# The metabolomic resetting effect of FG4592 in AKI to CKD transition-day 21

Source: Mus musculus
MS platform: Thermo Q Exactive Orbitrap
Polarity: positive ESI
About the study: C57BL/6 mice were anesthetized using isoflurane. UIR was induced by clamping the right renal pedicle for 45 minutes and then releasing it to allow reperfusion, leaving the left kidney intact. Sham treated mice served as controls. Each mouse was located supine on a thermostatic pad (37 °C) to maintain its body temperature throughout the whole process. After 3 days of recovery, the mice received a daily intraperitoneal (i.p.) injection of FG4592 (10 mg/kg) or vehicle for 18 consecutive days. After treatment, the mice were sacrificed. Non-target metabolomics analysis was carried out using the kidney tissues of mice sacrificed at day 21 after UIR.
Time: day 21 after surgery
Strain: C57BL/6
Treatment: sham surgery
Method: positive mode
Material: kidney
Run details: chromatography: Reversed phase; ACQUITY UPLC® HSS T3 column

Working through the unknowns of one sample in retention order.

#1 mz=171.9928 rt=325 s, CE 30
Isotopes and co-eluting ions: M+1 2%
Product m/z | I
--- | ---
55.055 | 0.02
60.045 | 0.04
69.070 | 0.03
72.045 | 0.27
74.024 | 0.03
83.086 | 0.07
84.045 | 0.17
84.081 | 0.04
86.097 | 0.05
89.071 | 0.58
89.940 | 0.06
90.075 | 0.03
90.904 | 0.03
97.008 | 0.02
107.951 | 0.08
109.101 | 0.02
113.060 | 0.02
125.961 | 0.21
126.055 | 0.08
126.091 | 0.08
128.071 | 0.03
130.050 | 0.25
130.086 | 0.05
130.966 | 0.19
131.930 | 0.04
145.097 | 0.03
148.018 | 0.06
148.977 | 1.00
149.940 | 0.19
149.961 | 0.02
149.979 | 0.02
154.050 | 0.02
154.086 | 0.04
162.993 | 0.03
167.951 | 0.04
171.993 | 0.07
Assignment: No confident match or formula.

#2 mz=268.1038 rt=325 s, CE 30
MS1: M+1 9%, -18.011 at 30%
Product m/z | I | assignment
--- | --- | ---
136.062 | 1.00 | C5H6N5+
137.046 | 0.15 | C5H5N4O+
177.054 | 0.04 | 
268.105 | 0.04 | C10H14N5O4+ (precursor)
Assignment: Likely Adenosine, Nc1ncnc2c1ncn2C1OC(CO)C(O)C1O or a close isomer (C10H13N5O4, [M+H]+). Likely class: Purine nucleosides.
Structure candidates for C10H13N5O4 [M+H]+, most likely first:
- 0.38 Adenosine, Nc1ncnc2c1ncn2C1OC(CO)C(O)C1O
- 0.62 none of these

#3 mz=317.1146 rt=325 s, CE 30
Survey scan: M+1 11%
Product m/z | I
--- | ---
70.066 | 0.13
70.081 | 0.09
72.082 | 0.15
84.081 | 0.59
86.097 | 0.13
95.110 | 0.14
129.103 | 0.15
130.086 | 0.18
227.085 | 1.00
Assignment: Small ions: 129.103 C6H13N2O+, 84.081 C5H10N+, 70.066 C4H8N+. Often a marker: 84.081 (lysine or pipecolate immonium); isomers are possible.
